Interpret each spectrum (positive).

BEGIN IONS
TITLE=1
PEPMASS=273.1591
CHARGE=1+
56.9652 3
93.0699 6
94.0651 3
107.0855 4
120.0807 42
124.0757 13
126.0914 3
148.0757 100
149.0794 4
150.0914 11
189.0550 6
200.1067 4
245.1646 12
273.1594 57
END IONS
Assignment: Losses from the precursor: CO to 245.1646. By mass alone: 150.0914 C9H12NO+, 124.0757 C7H10NO+, 120.0807 C8H10N+, 93.0699 C7H9+. Formula candidates: C16H21N2O2+ (score 0.45, explains 71%). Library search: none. RT = 242 s

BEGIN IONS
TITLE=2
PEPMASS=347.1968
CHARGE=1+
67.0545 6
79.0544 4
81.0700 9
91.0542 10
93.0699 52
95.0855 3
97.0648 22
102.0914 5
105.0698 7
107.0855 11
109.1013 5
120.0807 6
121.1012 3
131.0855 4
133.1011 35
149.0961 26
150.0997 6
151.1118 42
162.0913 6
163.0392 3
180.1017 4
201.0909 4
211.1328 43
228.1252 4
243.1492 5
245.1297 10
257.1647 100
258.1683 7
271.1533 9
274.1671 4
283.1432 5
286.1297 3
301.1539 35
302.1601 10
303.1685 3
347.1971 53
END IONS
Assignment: Ion formula probably C19H27N2O4+. This scan alone may not settle the call. RT = 250 s.
Peaks:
347.1971: C19H27N2O4+ (precursor)
301.1539: C17H21N2O3+ (C2H6O lost)
283.1432: C17H19N2O2+ (C2H8O2 lost)
257.1647: C16H21N2O+ (C3H6O3 lost)
243.1492: C15H19N2O+
211.1328: C12H19O3+
201.0909: C13H13O2+
180.1017: C10H14NO2+
162.0913: C10H12NO+
151.1118: C10H15O+
149.0961: C10H13O+
131.0855: C10H11+
120.0807: C8H10N+
109.1013: C8H13+
107.0855: C8H11+
105.0698: C8H9+
102.0914: C5H12NO+
97.0648: C6H9O+
93.0699: C7H9+
91.0542: C7H7+
81.0700: C6H9+
67.0545: C5H7+

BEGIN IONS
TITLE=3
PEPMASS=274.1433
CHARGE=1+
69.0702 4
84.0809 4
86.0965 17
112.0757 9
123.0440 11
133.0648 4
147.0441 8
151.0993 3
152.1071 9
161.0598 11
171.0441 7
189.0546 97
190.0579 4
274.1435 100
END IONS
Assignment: [M+H]+ of C16H19NO3; best candidate, uncertain: O=C(C=CC=Cc1ccc(O)c(O)c1)N1CCCCC1. Likely class: Piperidines. RT = 246 s.
Ranked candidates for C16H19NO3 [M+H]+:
O=C(C=CC=Cc1ccc(O)c(O)c1)N1CCCCC1, p=0.66
none of these, p=0.34
Peaks:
274.1435: C16H20NO3+ (precursor)
189.0546: C11H9O3+ (C5H11N lost)
171.0441: C11H7O2+
161.0598: C10H9O2+
152.1071: C9H14NO+
147.0441: C9H7O2+
133.0648: C9H9O+
123.0440: C7H7O2+
112.0757: C6H10NO+
86.0965: C5H12N+
69.0702: C5H9+

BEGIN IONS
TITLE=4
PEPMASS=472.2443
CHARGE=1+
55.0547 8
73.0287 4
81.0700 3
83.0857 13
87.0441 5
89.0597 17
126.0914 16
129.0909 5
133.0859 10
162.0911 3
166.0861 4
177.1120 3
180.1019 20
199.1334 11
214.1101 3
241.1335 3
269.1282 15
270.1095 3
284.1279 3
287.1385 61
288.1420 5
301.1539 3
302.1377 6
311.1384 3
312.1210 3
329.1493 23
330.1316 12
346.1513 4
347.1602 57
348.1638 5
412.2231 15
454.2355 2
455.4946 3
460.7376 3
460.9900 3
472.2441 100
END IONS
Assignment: Likely formula C25H33N3O6 ([M+H]+, ion C25H34N3O6+). RT = 246 s.
Peaks:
472.2441: C25H34N3O6+ (precursor)
454.2355: C25H32N3O5+ (H2O lost)
412.2231: C23H30N3O4+ (C2H4O2 lost)
347.1602: C18H23N2O5+
329.1493: C18H21N2O4+
311.1384: C18H19N2O3+
302.1377: C17H20NO4+
301.1539: C17H21N2O3+
287.1385: C16H19N2O3+
284.1279: C17H18NO3+
269.1282: C16H17N2O2+
241.1335: C15H17N2O+
199.1334: C11H19O3+
180.1019: C10H14NO2+
166.0861: C9H12NO2+
162.0911: C10H12NO+
129.0909: C7H13O2+
126.0914: C7H12NO+
87.0441: C4H7O2+
83.0857: C6H11+
81.0700: C6H9+
73.0287: C3H5O2+
55.0547: C4H7+

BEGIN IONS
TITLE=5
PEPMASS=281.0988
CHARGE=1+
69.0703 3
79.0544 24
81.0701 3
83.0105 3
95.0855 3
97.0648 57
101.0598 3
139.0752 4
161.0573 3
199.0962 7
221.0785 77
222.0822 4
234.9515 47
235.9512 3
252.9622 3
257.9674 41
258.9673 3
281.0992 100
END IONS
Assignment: Likely formula C12H18O6 ([M+Na]+, ion C12H18NaO6+). RT = 238 s.
Ranked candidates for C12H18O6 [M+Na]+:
(2,3-diacetyloxycyclohexyl) acetate, CC(=O)OC1CCCC(OC(C)=O)C1OC(C)=O, p=0.06
[(2R,3S)-2,3-diacetyloxyhex-5-enyl] acetate, C=CCC(OC(C)=O)C(COC(C)=O)OC(C)=O, p=0.04
none of these, p=0.90
Peaks:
281.0992: C12H18NaO6+ (precursor)
221.0785: C10H14NaO4+ (C2H4O2 lost)
199.0962: C10H15O4+ (C2H3NaO2 lost)
161.0573: C8H10NaO2+
139.0752: C8H11O2+
101.0598: C5H9O2+
97.0648: C6H9O+
79.0544: C6H7+

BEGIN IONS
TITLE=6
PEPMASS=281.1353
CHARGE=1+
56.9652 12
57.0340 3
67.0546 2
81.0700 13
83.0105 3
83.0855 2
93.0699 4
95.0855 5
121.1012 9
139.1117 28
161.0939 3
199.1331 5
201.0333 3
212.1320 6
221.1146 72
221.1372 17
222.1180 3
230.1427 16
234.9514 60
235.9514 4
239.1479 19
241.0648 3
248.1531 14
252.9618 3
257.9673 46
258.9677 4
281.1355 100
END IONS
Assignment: Likely metal adduct ion. RT = 252 s

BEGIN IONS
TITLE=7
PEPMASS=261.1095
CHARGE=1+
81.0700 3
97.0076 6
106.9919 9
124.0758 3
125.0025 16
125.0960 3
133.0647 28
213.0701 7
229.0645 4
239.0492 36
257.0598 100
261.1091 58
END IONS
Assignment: Ion formula probably C13H18NaO4+. This ion alone may not settle the call. Some main peaks are unassigned, so the spectrum may be mixed. RT = 248 s

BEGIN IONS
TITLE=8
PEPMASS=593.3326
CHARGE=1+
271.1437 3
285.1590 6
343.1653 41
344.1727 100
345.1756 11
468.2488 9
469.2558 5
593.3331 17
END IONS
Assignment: Likely formula C33H44N4O6 ([M+H]+, ion C33H45N4O6+). RT = 239 s.
Ranked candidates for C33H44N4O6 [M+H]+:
CCC1=C(C)C(Cc2[nH]c(C=C3N=C(CC4NC(=O)C(C)C4CC)C(C)=C3CCC(=O)O)c(CCC(=O)O)c2C)NC1=O (in silico), p=0.16
none of these, p=0.84
Peaks:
593.3331: C33H45N4O6+ (precursor)
468.2488: C26H34N3O5+
344.1727: C19H24N2O4+•
343.1653: C19H23N2O4+
285.1590: C17H21N2O2+

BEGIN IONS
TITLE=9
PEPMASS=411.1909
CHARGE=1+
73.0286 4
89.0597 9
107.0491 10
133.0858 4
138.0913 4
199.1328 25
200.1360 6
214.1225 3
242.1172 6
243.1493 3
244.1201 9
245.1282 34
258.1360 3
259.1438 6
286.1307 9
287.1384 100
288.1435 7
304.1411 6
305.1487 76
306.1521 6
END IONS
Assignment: Ion formula probably C23H27N2O5+. This scan alone may not settle the call. RT = 243 s.
Peaks:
305.1487: C16H21N2O4+
287.1384: C16H19N2O3+
259.1438: C15H19N2O2+
245.1282: C14H17N2O2+
242.1172: C15H16NO2+
199.1328: C11H19O3+
107.0491: C7H7O+

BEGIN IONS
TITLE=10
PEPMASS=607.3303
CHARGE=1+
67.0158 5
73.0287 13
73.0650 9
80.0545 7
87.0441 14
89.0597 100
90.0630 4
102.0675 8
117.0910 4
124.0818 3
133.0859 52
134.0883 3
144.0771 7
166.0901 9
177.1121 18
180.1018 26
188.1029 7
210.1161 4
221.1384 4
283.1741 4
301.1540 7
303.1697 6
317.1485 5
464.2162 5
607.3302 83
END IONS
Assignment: Ion formula probably C29H51O13+. This scan alone may not settle the call. RT = 247 s.
Ranked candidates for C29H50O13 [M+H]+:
O=Cc1ccc(OCCOCCOCCOCCOCCOCCOCCOCCOCCOCCOCCO)cc1, p=0.15
none of these, p=0.85
Peaks:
607.3302: C29H51O13+ (precursor)
283.1741: C12H27O7+
221.1384: C10H21O5+
177.1121: C8H17O4+
117.0910: C6H13O2+
89.0597: C4H9O2+
87.0441: C4H7O2+
73.0650: C4H9O+
73.0287: C3H5O2+

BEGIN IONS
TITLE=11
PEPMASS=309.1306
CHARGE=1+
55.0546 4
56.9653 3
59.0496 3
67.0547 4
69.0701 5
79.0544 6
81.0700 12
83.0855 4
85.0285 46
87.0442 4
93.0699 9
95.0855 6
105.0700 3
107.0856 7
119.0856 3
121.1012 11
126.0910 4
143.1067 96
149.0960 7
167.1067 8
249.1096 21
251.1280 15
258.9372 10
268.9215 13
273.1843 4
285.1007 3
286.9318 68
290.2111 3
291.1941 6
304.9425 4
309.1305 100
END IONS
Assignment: Likely formula C14H22O6 ([M+Na]+, ion C14H22NaO6+). This scan alone may not settle the call. RT = 250 s.
Peaks:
309.1305: C14H22NaO6+ (precursor)
251.1280: C14H19O4+ (H3NaO2 lost)
249.1096: C12H18NaO4+ (C2H4O2 lost)
167.1067: C10H15O2+
149.0960: C10H13O+
143.1067: C8H15O2+
121.1012: C9H13+
107.0856: C8H11+
95.0855: C7H11+
93.0699: C7H9+
85.0285: C4H5O2+
81.0700: C6H9+
79.0544: C6H7+
69.0701: C5H9+
55.0546: C4H7+

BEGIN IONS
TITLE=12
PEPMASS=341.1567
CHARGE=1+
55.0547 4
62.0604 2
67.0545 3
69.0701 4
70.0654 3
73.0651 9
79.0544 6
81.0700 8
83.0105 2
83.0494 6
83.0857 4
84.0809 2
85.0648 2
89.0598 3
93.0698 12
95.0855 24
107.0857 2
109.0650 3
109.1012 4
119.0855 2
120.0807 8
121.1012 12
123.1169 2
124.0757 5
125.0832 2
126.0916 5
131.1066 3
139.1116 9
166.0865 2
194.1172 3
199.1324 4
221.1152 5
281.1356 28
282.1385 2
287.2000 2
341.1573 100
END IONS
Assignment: Losses from the precursor: C2H4O2 to 281.1356. By mass alone: 139.1116 C9H15O+, 131.1066 C7H15O2+, 126.0916 C7H12NO+, 124.0757 C7H10NO+, 123.1169 C9H15+, 121.1012 C9H13+, 120.0807 C8H10N+, 119.0855 C9H11+, 109.1012 C8H13+, 109.0650 C7H9O+, 107.0857 C8H11+, 95.0855 C7H11+, 93.0698 C7H9+, 89.0598 C4H9O2+, 85.0648 C5H9O+, 84.0809 C5H10N+, 83.0857 C6H11+, 83.0494 C5H7O+, 81.0700 C6H9+, 79.0544 C6H7+, 73.0651 C4H9O+, 70.0654 C4H8N+, 69.0701 C5H9+, 67.0545 C5H7+, 62.0604 C2H8NO+, 55.0547 C4H7+. Formula: undetermined. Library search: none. RT = 240 s

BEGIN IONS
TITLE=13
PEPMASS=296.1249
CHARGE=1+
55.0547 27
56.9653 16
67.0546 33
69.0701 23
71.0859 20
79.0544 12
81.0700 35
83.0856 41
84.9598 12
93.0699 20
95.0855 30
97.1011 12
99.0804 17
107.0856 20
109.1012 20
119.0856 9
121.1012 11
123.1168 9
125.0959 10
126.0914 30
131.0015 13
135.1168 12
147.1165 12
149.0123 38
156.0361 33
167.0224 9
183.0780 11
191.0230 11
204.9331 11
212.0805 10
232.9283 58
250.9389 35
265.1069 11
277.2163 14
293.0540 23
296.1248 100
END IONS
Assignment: Ion formula C16H19NNaO3+; adduct and structure open. This ion alone may not settle the call. RT = 246 s.
Peaks:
296.1248: C16H19NNaO3+ (precursor)
265.1069: C15H16NNaO2+•
212.0805: C12H13NaO2+•
183.0780: C11H12NaO+
147.1165: C11H15+
135.1168: C10H15+
126.0914: C7H12NO+
125.0959: C8H13O+
123.1168: C9H15+
121.1012: C9H13+
119.0856: C9H11+
109.1012: C8H13+
107.0856: C8H11+
99.0804: C6H11O+
97.1011: C7H13+
95.0855: C7H11+
93.0699: C7H9+
83.0856: C6H11+
81.0700: C6H9+
79.0544: C6H7+
71.0859: C5H11+
69.0701: C5H9+
67.0546: C5H7+
55.0547: C4H7+

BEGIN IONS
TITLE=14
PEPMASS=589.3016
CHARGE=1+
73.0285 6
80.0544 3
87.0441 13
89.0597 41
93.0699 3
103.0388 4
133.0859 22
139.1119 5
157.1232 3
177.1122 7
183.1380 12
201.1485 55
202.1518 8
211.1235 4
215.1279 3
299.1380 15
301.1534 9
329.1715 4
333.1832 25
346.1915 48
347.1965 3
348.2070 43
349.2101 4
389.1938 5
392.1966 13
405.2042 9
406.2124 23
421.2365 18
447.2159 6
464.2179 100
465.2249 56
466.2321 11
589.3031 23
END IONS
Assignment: Likely formula C33H40N4O6 ([M+H]+, ion C33H41N4O6+). RT = 250 s.
Ranked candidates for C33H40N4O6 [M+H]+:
CC=C1C(=CC2=NC(=Cc3[nH]c(CC4NC(=O)C(CC)=C4C)c(C)c3CCC(=O)O)C(CCC(=O)O)=C2C)NC(=O)C1C (in silico), p=0.10
none of these, p=0.90
Peaks:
589.3031: C33H41N4O6+ (precursor)
466.2321: C26H32N3O5+
465.2249: C26H31N3O5+•
464.2179: C26H30N3O5+
447.2159: C28H31O5+
421.2365: C27H33O4+
406.2124: C24H28N3O3+
392.1966: C23H26N3O3+
348.2070: C22H26N3O+
346.1915: C22H24N3O+
333.1832: C21H23N3O+•
329.1715: C15H25N2O6+
301.1534: C17H21N2O3+
299.1380: C17H19N2O3+
201.1485: C11H21O3+
183.1380: C11H19O2+
139.1119: C9H15O+
103.0388: C4H7O3+
87.0441: C4H7O2+
73.0285: C3H5O2+

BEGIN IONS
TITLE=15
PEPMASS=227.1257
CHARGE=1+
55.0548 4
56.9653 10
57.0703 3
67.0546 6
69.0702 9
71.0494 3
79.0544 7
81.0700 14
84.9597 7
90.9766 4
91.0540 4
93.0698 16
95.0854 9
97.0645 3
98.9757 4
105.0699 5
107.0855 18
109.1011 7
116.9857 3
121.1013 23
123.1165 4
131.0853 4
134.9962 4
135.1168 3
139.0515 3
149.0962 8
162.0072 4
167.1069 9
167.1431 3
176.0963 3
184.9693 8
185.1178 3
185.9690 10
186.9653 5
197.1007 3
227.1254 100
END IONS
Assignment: Ion formula probably C10H20NaO4+. This ion alone may not settle the call. RT = 247 s.
Peaks:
227.1254: C10H20NaO4+ (precursor)
185.1178: C10H17O3+ (H3NaO lost)
167.1069: C10H15O2+ (H5NaO2 lost)
149.0962: C10H13O+ (H7NaO3 lost)
135.1168: C10H15+ (H5NaO4 lost)
131.0853: C10H11+ (H9NaO4 lost)
123.1165: C9H15+
121.1013: C9H13+
109.1011: C8H13+
107.0855: C8H11+
105.0699: C8H9+
97.0645: C6H9O+
95.0854: C7H11+
93.0698: C7H9+
91.0540: C7H7+
81.0700: C6H9+
79.0544: C6H7+
71.0494: C4H7O+
69.0702: C5H9+
67.0546: C5H7+
57.0703: C4H9+
55.0548: C4H7+

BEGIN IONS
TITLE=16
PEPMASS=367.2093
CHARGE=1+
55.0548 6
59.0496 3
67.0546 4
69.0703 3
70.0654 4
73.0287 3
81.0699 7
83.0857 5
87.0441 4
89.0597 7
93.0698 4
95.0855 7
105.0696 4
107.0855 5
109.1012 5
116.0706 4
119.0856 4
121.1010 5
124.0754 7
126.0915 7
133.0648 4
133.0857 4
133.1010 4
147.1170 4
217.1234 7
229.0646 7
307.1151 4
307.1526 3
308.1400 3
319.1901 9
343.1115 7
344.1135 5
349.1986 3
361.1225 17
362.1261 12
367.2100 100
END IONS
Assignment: Losses from the precursor: H2O to 349.1986. By mass alone: 147.1170 C11H15+, 126.0915 C7H12NO+, 121.1010 C9H13+, 119.0856 C9H11+, 116.0706 C5H10NO2+, 109.1012 C8H13+, 107.0855 C8H11+, 105.0696 C8H9+, 95.0855 C7H11+, 93.0698 C7H9+, 89.0597 C4H9O2+, 87.0441 C4H7O2+, 83.0857 C6H11+, 81.0699 C6H9+, 73.0287 C3H5O2+, 70.0654 C4H8N+, 69.0703 C5H9+, 67.0546 C5H7+, 59.0496 C3H7O+, 55.0548 C4H7+. Formula: undetermined. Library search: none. RT = 249 s

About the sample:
Source: Homo sapiens
Instrument: Q Exactive
Study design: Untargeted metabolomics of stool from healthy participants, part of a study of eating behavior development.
Extract: ethanol-water (9:1)
Method: C18 RP-UHPLC, Q Exactive, positive mode
Material: stool
Clinical group: healthy
Dataset: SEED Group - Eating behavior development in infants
